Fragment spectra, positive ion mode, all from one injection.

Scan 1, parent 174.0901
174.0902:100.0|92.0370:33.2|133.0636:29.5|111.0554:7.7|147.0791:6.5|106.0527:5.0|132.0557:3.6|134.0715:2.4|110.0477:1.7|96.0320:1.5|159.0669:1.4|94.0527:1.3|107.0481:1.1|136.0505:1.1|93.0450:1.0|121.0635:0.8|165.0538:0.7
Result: Losses from the precursor: HCN to 147.0791. Fragments with one fitting formula: 134.0715 C7H8N3+, 132.0557 C7H6N3+. Retention 670 s.

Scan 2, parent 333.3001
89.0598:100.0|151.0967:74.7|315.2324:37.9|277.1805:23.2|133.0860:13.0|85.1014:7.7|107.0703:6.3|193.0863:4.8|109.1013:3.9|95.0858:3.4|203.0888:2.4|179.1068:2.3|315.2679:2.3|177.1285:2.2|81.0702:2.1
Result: [M+H]+ of C19H40O4; a weak lead is 2-[2-(2-tridecoxyethoxy)ethoxy]ethanol, CCCCCCCCCCCCCOCCOCCOCCO or something close to it. Class: Organooxygen compounds. Retention 669 s.
Chance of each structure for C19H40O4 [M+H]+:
0.36 2-[2-(2-tridecoxyethoxy)ethoxy]ethanol, CCCCCCCCCCCCCOCCOCCOCCO
0.64 something else
Peak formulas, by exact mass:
85.1014 C6H13+
107.0703 C4H11O3+
151.0967 C6H15O4+

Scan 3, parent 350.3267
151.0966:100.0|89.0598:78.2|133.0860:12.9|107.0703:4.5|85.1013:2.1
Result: [M+NH4]+ of C19H40O4; a weak lead is 2-[2-(2-tridecoxyethoxy)ethoxy]ethanol, CCCCCCCCCCCCCOCCOCCOCCO or something close to it. Class: Organooxygen compounds. Retention 669 s.
Chance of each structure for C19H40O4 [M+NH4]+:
0.50 2-[2-(2-tridecoxyethoxy)ethoxy]ethanol, CCCCCCCCCCCCCOCCOCCOCCO
0.09 2-[2-(2-tridecan-2-yloxyethoxy)ethoxy]ethanol, CCCCCCCCCCCC(C)OCCOCCOCCO
0.41 something else
Peak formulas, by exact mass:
107.0703 C4H11O3+
151.0966 C6H15O4+

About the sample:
Source given for the study: environmental samples
Acquired on: Q Exactive
Material: reef water dissolved organic matter
Setting: coral reef
Title: Moorea2021 Diel PearlJam Recharge
